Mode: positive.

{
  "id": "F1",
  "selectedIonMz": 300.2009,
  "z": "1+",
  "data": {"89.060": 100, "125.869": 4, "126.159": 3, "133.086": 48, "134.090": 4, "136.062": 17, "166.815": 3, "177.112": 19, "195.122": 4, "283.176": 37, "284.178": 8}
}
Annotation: Peaks explained: 133.086 C6H13O3+, 89.060 C4H9O2+. Likely Hexaethylene glycol, OCCOCCOCCOCCOCCOCCO (C12H26O7, [M+NH4]+). Class: Organooxygen compounds. Estimated probability 0.71. Elutes at 0.6 min.
Ranked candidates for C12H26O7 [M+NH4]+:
Hexaethylene glycol, OCCOCCOCCOCCOCCOCCO (0.71)
none of these (0.29)

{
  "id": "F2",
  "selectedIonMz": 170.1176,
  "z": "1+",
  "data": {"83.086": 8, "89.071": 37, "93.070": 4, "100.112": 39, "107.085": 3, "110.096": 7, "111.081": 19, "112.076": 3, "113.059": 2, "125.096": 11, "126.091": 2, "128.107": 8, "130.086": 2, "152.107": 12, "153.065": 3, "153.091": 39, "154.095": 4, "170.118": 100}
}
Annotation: Likely formula C9H15NO2 ([M+H]+, ion C9H16NO2+). Estimated probability 0.85. Elutes at 0.7 min.

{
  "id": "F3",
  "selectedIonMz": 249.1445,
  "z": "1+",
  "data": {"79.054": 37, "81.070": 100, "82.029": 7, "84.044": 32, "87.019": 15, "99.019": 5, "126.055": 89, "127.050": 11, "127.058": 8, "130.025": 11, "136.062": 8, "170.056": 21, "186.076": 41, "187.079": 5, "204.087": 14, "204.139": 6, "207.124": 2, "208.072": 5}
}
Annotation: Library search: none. Formula candidates: C10H21N2O5+ 0.42. Neutral losses: C2H7N to 204.087. Fragments with one fitting formula: 84.044 C4H6NO+, 81.070 C6H9+, 79.054 C6H7+. Elutes at 0.7 min.

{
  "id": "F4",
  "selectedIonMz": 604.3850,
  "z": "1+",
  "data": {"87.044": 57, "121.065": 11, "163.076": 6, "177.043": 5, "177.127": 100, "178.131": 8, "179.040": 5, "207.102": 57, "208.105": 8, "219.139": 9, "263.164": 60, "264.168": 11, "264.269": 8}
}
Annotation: Fragment formulas: 263.164 C16H23O3+, 207.102 C12H15O3+, 177.127 C12H17O+, 87.044 C4H7O2+. Likely Cc1cc(CCC(=O)OCCOCCOCCOC(=O)CCc2cc(C)c(O)c(C(C)(C)C)c2)cc(C(C)(C)C)c1O (C34H50O8, [M+NH4]+). Class: Benzene and substituted derivatives. Estimated probability 0.85. Elutes at 0.7 min.
Ranked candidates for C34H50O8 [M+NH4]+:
Cc1cc(CCC(=O)OCCOCCOCCOC(=O)CCc2cc(C)c(O)c(C(C)(C)C)c2)cc(C(C)(C)C)c1O (0.85)
none of these (0.15)

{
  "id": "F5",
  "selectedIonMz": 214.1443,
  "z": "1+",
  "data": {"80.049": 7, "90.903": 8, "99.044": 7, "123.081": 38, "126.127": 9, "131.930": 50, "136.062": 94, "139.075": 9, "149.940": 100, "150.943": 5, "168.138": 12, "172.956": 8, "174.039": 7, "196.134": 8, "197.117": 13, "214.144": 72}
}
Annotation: Tentative composition C11H20NO3+. This spectrum alone may not be enough to confirm it. Much of the strong signal is not assigned to this ion. Elutes at 0.7 min.

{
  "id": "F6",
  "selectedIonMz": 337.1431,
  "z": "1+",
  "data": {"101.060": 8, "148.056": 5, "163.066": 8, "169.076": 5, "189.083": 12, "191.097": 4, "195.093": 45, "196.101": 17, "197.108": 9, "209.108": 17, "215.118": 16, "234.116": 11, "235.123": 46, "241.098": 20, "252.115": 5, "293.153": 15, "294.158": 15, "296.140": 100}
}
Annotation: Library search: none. Formula candidates: C13H25N2O6S+ 0.08. Neutral losses: CO2 to 293.153. Fragments with one fitting formula: 101.060 C5H9O2+. Elutes at 0.8 min.

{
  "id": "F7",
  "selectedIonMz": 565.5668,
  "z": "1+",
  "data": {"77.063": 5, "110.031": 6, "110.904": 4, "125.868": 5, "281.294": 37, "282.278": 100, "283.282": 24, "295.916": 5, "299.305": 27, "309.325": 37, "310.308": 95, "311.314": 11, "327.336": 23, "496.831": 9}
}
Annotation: Tentative composition C36H73N2O2+. This spectrum alone may not be enough to confirm it. Estimated probability 0.83. Elutes at 1.0 min.
Ranked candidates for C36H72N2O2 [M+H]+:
N-[2-(hexadecanoylamino)ethyl]octadecanamide, CCCCCCCCCCCCCCCCCC(=O)NCCNC(=O)CCCCCCCCCCCCCCC (0.11)
CCCCCCCCCCCCCCCC(=O)NCCN(CC)C(=O)CCCCCCCCCCCCCCC (in silico) (0.05)
none of these (0.84)

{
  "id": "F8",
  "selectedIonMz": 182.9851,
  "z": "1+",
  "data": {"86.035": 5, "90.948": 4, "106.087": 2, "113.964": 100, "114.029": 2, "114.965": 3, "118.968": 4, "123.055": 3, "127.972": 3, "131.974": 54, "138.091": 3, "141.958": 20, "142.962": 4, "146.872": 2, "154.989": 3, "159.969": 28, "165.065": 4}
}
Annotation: Likely inorganic or metal-containing ion. Estimated probability 0.80. Elutes at 1.2 min.

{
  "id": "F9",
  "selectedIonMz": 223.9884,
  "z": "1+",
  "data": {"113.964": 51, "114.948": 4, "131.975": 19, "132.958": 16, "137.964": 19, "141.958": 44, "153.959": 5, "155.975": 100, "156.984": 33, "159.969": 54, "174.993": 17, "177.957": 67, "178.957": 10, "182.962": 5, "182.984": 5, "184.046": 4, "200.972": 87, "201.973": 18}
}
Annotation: Likely inorganic or metal-containing ion. Estimated probability 0.80. Elutes at 1.3 min.

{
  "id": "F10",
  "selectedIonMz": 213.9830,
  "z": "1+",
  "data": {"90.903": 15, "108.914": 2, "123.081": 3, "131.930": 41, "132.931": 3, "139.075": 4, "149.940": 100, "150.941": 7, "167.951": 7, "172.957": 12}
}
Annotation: Likely inorganic or metal-containing ion. Estimated probability 0.80. Elutes at 2.4 min.

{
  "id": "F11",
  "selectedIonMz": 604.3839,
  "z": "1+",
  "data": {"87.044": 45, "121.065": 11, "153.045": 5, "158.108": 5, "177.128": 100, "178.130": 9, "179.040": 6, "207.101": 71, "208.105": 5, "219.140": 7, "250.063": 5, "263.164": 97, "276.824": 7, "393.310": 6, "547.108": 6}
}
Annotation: Assigned ions: 263.164 C16H23O3+, 177.128 C12H17O+. Likely Cc1cc(CCC(=O)OCCOCCOCCOC(=O)CCc2cc(C)c(O)c(C(C)(C)C)c2)cc(C(C)(C)C)c1O (C34H50O8, [M+NH4]+). Class: Benzene and substituted derivatives. Estimated probability 0.84. Elutes at 2.4 min.
Ranked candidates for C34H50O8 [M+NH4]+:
Cc1cc(CCC(=O)OCCOCCOCCOC(=O)CCc2cc(C)c(O)c(C(C)(C)C)c2)cc(C(C)(C)C)c1O (0.84)
none of these (0.16)

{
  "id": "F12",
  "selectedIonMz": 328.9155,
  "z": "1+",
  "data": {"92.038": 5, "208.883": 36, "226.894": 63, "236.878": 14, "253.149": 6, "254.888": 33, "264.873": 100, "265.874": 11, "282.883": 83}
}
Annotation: Likely inorganic or metal-containing ion. Estimated probability 0.80. Elutes at 2.5 min.

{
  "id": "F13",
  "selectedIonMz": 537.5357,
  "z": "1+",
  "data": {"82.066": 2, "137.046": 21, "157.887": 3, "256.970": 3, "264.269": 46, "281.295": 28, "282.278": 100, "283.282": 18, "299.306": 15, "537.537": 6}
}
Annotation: Fragments: 299.306 C18H39N2O+, 282.278 C18H36NO+, 281.295 C18H37N2+, 264.269 C18H34N+. Tentative composition C34H69N2O2+. Estimated probability 0.63. Elutes at 2.5 min.
Ranked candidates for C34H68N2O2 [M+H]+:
N-[2-(hexadecanoylamino)ethyl]hexadecanamide, CCCCCCCCCCCCCCCC(=O)NCCNC(=O)CCCCCCCCCCCCCCC (0.22)
N-(2-aminoethyl)-N-hexadecanoylhexadecanamide, CCCCCCCCCCCCCCCC(=O)N(CCN)C(=O)CCCCCCCCCCCCCCC (0.04)
none of these (0.74)

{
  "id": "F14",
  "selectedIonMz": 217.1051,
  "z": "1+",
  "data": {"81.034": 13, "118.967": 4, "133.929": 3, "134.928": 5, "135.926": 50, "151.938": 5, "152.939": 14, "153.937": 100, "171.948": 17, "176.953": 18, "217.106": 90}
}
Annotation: Likely inorganic or metal-containing ion. Estimated probability 0.80. Elutes at 2.5 min.

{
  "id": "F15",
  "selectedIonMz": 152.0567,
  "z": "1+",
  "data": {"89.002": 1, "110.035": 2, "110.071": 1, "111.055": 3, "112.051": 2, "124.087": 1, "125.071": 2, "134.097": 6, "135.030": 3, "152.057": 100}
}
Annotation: Fragments: 135.030 C5H3N4O+, 112.051 C4H6N3O+, 110.035 C4H4N3O+. Tentative composition C5H6N5O+. Elutes at 2.5 min.

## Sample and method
Sample origin: Homo sapiens
Acquired on: Q Exactive
Clinical group: cystic fibrosis
Treatment: tobramycin
Material: sputum
Method: HILIC positive DDA Q Exactive
Aspergillus reads: absent
Extract: methanol, then water/methanol 4:1
Title: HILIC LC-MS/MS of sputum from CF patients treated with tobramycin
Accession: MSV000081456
